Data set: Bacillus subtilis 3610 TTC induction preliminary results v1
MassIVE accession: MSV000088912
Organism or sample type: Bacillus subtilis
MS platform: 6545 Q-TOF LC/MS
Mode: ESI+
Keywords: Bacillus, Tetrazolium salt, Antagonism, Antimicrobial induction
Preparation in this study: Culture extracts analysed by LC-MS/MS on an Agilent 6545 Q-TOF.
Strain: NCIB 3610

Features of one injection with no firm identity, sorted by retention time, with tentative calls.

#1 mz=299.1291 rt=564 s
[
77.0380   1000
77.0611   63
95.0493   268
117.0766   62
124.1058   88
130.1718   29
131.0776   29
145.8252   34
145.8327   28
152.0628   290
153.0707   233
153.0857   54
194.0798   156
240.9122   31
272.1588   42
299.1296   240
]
Composition C19H15N4+; not identified further. Likely class: Azoles. A better scan would help confirm this. (p = 0.98).
Annotated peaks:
  77.0380 C6H5+
  152.0628 C12H8+•
  153.0707 C12H9+ (C7H6N4 lost)
  299.1296 precursor

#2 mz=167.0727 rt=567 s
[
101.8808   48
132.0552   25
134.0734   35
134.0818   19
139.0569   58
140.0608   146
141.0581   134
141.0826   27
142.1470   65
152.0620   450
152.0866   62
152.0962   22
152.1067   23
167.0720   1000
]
Neutral losses: HCN to 140.0608. No formula scored well. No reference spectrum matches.

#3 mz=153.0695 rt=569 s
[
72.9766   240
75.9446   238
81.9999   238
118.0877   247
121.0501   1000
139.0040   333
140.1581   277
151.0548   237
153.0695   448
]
Ion formula probably C12H9+. A better scan would help confirm this. Some main peaks are unassigned, so the spectrum may be mixed.

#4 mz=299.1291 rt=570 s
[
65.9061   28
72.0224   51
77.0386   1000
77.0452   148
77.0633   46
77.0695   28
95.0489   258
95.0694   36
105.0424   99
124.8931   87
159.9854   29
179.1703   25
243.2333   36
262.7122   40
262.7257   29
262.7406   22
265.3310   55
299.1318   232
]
Composition C19H15N4+; not identified further. Likely class: Azoles. A better scan would help confirm this. (p = 0.98).
Annotated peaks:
  77.0386 C6H5+
  299.1318 precursor

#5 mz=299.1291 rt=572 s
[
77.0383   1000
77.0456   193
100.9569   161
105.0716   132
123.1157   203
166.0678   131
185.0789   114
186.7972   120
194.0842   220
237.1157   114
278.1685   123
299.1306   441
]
Ion formula probably C19H15N4+.

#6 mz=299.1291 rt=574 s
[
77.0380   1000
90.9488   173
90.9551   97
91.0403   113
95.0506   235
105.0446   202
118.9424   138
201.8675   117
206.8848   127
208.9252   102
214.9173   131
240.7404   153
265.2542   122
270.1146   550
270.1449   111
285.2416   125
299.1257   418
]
Composition C19H15N4+; not identified further.

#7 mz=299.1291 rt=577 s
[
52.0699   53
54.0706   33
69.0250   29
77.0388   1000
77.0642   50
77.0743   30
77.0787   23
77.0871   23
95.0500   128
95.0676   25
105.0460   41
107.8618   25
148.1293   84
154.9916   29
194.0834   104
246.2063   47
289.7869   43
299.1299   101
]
Composition C19H15N4+; not identified further. Likely class: Azoles. A better scan would help confirm this. (p = 0.98).
Annotated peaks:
  77.0388 C6H5+
  194.0834 C13H10N2+•
  299.1299 precursor

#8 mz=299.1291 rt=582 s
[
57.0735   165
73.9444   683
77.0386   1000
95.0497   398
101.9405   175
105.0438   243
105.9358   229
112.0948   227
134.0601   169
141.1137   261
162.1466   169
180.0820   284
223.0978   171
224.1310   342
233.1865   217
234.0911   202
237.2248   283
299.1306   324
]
Composition C19H15N4+; not identified further. Some main peaks are unassigned, so the spectrum may be mixed.

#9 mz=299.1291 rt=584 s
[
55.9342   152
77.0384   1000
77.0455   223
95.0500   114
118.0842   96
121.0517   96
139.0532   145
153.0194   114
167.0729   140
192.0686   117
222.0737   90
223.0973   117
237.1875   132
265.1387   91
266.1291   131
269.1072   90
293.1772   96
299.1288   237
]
Ion formula probably C19H15N4+. Likely class: Azoles. (p = 0.67).
Annotated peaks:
  77.0384 C6H5+
  121.0517 C5H5N4+ (C14H10 lost)
  139.0532 C11H7+ (C8H8N4 lost)
  167.0729 C12H9N+•
  192.0686 C13H8N2+•
  223.0973 C13H11N4+ (C6H4 lost)
  299.1288 precursor

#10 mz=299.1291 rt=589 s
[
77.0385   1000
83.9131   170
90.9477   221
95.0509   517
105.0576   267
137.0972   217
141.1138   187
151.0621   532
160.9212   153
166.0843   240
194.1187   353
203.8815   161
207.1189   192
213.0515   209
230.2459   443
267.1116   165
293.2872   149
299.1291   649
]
Triphenyltetrazolium, c1ccc(-c2nn(-c3ccccc3)[n+](-c3ccccc3)n2)cc1; C19H15N4, [M]+. No standard was run. Some main peaks are unassigned, so the spectrum may be mixed.

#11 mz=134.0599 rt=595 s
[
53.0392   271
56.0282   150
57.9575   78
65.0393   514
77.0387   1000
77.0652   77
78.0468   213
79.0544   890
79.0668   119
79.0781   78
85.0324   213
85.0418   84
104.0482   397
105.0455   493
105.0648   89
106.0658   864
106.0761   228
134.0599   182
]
Ion C8H8NO+, likely [M+H]+ of C8H7NO; structure open. A better scan would help confirm this. (p = 0.87).
Annotated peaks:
  53.0392 C4H5+ (C4H3NO lost)
  65.0393 C5H5+ (C3H3NO lost)
  77.0387 C6H5+ (C2H3NO lost)
  78.0468 C6H6+•
  79.0544 C6H7+ (C2HNO lost)
  106.0658 C7H8N+ (CO lost)
  134.0599 precursor
Ranked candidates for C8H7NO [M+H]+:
  Isoindolin-1-one, OC1=NCc2ccccc21 (16%)
  2-Oxindole, O=C1Cc2ccccc2N1 (3%)
  5-hydroxyindole, Oc1ccc2[nH]ccc2c1 (3%)
  not listed (78%)

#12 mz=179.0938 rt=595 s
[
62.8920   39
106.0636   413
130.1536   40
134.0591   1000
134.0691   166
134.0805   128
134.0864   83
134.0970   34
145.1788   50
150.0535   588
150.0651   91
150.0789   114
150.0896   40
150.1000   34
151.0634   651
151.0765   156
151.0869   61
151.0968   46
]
Neutral losses: C2H4 to 151.0634. No formula scored well. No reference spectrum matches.

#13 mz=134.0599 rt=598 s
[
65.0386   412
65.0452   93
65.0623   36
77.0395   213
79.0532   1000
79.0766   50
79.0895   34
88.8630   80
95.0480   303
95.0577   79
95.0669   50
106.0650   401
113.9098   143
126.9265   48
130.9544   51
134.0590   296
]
Composition C8H8NO+; not identified further. A better scan would help confirm this. (p = 0.97).
Annotated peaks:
  65.0386 C5H5+ (C3H3NO lost)
  77.0395 C6H5+ (C2H3NO lost)
  79.0532 C6H7+ (C2HNO lost)
  106.0650 C7H8N+ (CO lost)
  134.0590 precursor
Ranked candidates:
  2-Amino-3-methylbenzoic acid, Cc1cccc(C(=O)O)c1N as [M+H-H2O]+ (23%)
  indolin-3-one, O=C1CNc2ccccc21 as [M+H]+ (3%)
  not listed (74%)

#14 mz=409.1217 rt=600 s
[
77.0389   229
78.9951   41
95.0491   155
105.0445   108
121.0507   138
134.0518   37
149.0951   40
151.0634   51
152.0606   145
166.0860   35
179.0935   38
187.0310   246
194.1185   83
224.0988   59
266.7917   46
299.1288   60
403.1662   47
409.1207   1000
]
No formula scored well. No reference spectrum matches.

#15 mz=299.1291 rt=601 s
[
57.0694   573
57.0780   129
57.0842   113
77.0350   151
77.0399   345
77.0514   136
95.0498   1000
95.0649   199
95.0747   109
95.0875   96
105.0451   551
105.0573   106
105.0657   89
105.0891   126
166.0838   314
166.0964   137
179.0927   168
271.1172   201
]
Ion formula probably C19H15N4+. Some main peaks are unassigned, so the spectrum may be mixed.

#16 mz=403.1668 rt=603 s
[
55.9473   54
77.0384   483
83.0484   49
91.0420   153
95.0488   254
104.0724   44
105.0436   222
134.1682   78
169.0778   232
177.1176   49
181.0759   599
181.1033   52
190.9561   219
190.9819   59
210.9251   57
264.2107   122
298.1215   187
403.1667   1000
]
Ion formula probably C25H19N6+. (p = 0.74).
Annotated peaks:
  77.0384 C6H5+
  91.0420 C6H5N+•
  181.0759 C12H9N2+
  298.1215 C19H14N4+•
  403.1667 precursor
Ranked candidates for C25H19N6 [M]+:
  [4-(3,5-diphenyltetrazol-2-ium-2-yl)phenyl]-phenyldiazene, c1ccc(N=Nc2ccc(-[n+]3nc(-c4ccccc4)nn3-c3ccccc3)cc2)cc1 (30%)
  not listed (70%)

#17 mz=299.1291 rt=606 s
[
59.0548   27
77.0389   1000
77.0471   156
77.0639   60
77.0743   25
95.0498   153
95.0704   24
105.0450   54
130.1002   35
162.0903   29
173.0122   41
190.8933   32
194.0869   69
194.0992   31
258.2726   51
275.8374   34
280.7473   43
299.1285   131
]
Triphenyltetrazolium, c1ccc(-c2nn(-c3ccccc3)[n+](-c3ccccc3)n2)cc1; C19H15N4, [M]+. No standard was run. A better scan would help confirm this. (p = 0.93).
Annotated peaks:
  77.0389 C6H5+ phenyl
  105.0450 C6H5N2+ (C13H10N2 lost)
  299.1285 precursor
Ranked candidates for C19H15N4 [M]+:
  Triphenyltetrazolium, c1ccc(-c2nn(-c3ccccc3)[n+](-c3ccccc3)n2)cc1 (93%)
  not listed (7%)

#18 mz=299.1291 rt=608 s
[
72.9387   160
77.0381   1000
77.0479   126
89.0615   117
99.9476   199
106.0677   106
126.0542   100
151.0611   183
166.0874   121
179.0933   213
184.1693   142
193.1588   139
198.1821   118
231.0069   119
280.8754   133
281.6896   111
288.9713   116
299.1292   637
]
Triphenyltetrazolium, c1ccc(-c2nn(-c3ccccc3)[n+](-c3ccccc3)n2)cc1; C19H15N4, [M]+. No standard was run. Some main peaks are unassigned, so the spectrum may be mixed.

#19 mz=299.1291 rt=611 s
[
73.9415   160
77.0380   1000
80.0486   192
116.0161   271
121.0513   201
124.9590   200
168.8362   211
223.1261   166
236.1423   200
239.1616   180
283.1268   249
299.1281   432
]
Ion formula probably C19H15N4+.

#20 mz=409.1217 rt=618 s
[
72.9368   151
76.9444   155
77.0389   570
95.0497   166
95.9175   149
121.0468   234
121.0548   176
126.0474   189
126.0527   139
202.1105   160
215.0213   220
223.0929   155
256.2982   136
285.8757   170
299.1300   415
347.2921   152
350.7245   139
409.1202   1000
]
Tentative formulas, best first: C20H20F3N2O2S+ 0.12. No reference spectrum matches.

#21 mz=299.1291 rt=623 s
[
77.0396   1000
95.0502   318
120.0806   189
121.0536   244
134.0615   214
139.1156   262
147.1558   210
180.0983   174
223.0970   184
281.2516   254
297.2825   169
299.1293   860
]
Composition C19H15N4+; not identified further.

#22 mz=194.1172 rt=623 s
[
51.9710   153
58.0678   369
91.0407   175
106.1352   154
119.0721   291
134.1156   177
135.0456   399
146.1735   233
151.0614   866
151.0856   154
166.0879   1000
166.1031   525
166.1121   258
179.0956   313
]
Composition C11H16NO2+; not identified further. A better scan would help confirm this.

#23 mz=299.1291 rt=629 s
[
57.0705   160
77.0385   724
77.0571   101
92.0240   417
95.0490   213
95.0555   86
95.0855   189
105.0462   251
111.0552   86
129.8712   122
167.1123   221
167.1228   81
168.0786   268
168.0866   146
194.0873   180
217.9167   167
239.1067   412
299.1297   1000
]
Ion formula probably C19H15N4+.

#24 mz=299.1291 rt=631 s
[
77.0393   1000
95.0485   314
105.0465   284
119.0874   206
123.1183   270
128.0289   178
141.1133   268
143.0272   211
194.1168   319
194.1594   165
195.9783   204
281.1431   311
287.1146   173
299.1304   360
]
Composition C19H15N4+; not identified further.

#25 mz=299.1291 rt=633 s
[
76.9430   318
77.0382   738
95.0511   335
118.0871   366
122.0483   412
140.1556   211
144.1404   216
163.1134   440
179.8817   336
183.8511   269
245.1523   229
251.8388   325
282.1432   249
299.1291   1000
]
Triphenyltetrazolium, c1ccc(-c2nn(-c3ccccc3)[n+](-c3ccccc3)n2)cc1; C19H15N4, [M]+. No standard was run. Some main peaks are unassigned, so the spectrum may be mixed.
